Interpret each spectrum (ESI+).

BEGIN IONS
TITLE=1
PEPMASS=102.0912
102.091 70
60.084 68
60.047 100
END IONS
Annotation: Tentative composition C5H12NO+. tR 3.1 min.

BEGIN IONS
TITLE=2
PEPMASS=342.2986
342.301 74 C20H40NO3+ (precursor)
325.314 19
324.223 28
296.295 100 C19H38NO+ (loss of CH2O2)
283.262 14 C18H35O2+ (loss of C2H5NO)
72.043 5 C3H6NO+
END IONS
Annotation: Tentatively CCCCCCCCCCCCCCCN1CC(O)CC1C(=O)O or a related isomer (C20H39NO3, [M+H]+). tR 3.2 min.
Structure candidates for C20H39NO3 [M+H]+, most likely first: CCCCCCCCCCCCCCCN1CC(O)CC1C(=O)O: 51% | 2-acetamidooctadecanoic acid, CCCCCCCCCCCCCCCCC(NC(C)=O)C(=O)O: 4% | other: 45%

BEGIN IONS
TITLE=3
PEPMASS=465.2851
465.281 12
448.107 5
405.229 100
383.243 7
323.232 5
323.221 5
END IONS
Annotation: Candidate ion formulas, none certain: C27H37N4O3+, score 0.23. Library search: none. tR 3.2 min.

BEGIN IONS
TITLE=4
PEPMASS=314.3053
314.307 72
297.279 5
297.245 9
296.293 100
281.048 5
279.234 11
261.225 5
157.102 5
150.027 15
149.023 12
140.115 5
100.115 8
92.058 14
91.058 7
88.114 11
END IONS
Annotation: Candidate ion formulas, none certain: C19H40NO2+, score 0.57. Top candidate: [M+H]+ of C19H39NO2. Assuming C19H40NO2+: fragment formulas: 297.279 C19H37O2+, 296.293 C19H38NO+. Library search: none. tR 3.3 min.

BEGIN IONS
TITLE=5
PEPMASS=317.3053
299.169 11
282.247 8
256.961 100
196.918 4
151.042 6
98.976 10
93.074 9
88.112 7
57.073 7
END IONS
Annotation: Tentative composition C19H41O3+. A better scan would help confirm this. tR 3.4 min.

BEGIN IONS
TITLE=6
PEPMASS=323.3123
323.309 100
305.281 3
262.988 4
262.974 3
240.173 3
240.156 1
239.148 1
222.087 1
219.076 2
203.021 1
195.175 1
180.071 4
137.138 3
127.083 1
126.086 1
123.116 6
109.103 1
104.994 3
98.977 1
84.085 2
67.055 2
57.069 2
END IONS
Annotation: Small ions: 123.116 C9H15+, 67.055 C5H7+. No formula scored well. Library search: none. tR 3.4 min.

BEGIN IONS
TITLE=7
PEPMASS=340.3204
323.293 100 C21H39O2+ (loss of NH3)
305.279 6
287.267 7
197.156 5
183.136 4
165.131 4
155.108 5
151.111 7 C10H15O+
137.131 5
123.119 7
113.061 7 C6H9O2+
102.128 7 C6H16N+
END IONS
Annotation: The ion is C21H42NO2+. A better scan would help confirm this. tR 3.4 min.

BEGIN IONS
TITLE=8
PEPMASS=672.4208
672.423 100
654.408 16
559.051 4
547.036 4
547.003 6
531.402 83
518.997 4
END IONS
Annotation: Neutral losses: C2H8NO4P to 531.402. Candidate ion formulas, none certain: C37H58N3O8+, score 0.15. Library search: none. tR 3.4 min.

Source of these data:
Run details: run type: pooled QC
Title: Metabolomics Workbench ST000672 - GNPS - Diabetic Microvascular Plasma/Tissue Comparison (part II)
